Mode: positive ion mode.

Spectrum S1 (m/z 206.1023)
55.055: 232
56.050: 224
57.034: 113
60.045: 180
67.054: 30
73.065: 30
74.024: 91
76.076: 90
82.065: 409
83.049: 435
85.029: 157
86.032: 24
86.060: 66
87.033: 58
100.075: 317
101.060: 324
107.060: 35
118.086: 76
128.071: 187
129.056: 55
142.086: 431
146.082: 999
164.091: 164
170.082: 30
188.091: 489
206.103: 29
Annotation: Low-mass fragments fit 142.086 C7H12NO2+, 83.049 C5H7O+, 82.065 C5H8N+. No confident formula. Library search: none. Eluted at 9.3 min.

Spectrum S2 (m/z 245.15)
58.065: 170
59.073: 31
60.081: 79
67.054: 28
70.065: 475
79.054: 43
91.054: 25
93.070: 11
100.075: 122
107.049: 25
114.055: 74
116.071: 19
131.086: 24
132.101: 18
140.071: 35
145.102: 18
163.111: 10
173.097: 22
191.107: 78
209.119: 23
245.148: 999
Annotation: Low-mass fragments fit 100.075 C5H10NO+, 70.065 C4H8N+, 58.065 C3H8N+. Possible markers: 70.065 (proline immonium). No confident formula. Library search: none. Eluted at 9.3 min.

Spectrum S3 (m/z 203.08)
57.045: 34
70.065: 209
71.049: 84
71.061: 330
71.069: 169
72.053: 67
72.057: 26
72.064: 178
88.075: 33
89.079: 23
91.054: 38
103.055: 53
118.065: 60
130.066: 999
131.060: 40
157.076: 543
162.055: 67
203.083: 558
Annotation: Low-mass fragments fit 157.076 C10H9N2+, 71.061 C3H7N2+, 70.065 C4H8N+. Possible markers: 70.065 (proline immonium). No confident formula. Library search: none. Eluted at 9.3 min.

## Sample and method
Organism or sample type: Homo sapiens
Instrument: Q Exactive
Sample metadata: method: pHILIC, Q Exactive, positive mode MS/MS; material: urine; clinical group: resistant hypertension patients; extract: chloroform/methanol/water (1:3:1); smoking: Smoker
Title: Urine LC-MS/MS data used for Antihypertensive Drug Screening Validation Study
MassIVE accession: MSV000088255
